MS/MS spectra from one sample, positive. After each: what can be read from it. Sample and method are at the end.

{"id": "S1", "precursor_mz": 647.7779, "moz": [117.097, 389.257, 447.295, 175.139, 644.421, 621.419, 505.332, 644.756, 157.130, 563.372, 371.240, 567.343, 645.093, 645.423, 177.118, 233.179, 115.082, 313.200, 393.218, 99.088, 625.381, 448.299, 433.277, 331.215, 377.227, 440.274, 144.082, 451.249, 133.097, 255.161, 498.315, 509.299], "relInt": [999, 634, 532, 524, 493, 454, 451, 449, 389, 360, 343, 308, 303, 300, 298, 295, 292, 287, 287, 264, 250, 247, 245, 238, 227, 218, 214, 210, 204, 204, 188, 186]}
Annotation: Low-mass fragments fit 144.082 C10H10N+, 133.097 C5H13N2O2+. It comes off at 9.2 min.

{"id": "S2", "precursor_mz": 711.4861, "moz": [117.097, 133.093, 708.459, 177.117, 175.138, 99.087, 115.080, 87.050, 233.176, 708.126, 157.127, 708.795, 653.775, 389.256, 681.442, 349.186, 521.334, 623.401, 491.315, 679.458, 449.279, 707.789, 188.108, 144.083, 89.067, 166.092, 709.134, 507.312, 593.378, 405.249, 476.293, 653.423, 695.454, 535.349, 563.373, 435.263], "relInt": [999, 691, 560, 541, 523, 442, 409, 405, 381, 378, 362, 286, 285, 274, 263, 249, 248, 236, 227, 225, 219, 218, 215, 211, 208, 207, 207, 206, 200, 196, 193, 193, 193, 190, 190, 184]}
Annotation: Precursor loses CH4O to 679.458. Low-mass fragments fit 144.083 C10H10N+. It comes off at 9.2 min.

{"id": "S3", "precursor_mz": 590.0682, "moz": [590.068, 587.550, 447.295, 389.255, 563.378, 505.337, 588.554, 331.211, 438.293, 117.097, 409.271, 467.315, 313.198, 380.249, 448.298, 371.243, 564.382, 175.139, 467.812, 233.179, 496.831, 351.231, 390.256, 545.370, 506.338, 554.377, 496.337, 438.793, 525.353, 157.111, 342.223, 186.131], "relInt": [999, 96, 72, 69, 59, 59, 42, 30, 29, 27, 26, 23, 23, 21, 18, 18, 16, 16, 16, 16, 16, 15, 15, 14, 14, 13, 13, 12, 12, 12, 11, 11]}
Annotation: Likely inorganic or metal-containing ion. A better scan would help confirm this. Estimated probability 0.77. It comes off at 10.0 min.

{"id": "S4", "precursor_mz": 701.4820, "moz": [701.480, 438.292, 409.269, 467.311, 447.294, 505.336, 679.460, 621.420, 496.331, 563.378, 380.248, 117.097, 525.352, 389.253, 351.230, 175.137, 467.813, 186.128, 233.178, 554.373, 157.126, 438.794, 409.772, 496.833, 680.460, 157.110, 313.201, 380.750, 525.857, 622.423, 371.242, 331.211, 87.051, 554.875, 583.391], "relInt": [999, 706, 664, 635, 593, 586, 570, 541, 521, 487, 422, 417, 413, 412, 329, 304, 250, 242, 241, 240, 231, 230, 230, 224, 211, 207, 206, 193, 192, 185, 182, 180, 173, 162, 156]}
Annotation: Ranked ion formulas (unconfirmed): C44H60F3N4+ (85% of fragment height). It comes off at 11.3 min.

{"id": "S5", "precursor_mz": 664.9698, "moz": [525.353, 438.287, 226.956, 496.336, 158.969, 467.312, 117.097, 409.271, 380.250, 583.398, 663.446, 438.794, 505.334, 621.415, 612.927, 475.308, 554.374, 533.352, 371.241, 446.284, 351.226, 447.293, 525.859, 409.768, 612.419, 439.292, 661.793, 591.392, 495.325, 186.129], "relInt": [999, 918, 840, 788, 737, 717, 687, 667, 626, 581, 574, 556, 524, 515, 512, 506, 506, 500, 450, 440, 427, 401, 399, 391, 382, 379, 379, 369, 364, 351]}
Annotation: Likely inorganic or metal-containing ion. A better scan would help confirm this. Estimated probability 0.65. It comes off at 11.6 min.

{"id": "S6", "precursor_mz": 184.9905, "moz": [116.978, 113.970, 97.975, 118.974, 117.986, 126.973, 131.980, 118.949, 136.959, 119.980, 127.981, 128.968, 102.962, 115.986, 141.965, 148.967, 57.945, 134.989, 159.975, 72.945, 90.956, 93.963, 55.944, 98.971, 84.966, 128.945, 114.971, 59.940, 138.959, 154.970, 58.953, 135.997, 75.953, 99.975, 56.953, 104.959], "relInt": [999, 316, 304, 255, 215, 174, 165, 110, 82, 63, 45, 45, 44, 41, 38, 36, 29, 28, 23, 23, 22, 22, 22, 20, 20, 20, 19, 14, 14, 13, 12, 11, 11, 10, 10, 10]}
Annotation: Likely inorganic or metal-containing ion. Estimated probability 0.80. It comes off at 12.4 min.

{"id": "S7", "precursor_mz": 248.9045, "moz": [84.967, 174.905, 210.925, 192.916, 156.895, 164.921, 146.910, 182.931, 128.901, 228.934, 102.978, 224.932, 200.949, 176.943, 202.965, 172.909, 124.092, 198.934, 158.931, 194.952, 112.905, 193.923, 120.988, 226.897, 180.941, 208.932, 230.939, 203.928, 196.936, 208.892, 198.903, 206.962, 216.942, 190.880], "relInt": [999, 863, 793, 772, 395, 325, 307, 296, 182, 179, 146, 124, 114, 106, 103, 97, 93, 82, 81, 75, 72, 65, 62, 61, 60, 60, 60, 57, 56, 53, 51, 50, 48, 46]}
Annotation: Likely inorganic or metal-containing ion. Estimated probability 0.80. It comes off at 12.4 min.

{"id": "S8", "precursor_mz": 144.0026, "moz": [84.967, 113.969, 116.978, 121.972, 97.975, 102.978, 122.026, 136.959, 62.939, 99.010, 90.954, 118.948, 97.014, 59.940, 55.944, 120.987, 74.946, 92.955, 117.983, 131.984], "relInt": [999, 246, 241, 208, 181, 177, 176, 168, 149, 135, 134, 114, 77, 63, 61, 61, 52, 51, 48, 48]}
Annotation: Likely inorganic or metal-containing ion. Estimated probability 0.80. It comes off at 12.4 min.

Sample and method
MS platform: impact
Preparation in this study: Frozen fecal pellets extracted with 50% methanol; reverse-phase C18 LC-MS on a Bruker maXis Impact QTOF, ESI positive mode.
Sample metadata: method: LC-MS C18 positive ESI, maXis Impact; run type: pooled QC
Keywords: Chagas, fecal, Trypanosoma cruzi
MassIVE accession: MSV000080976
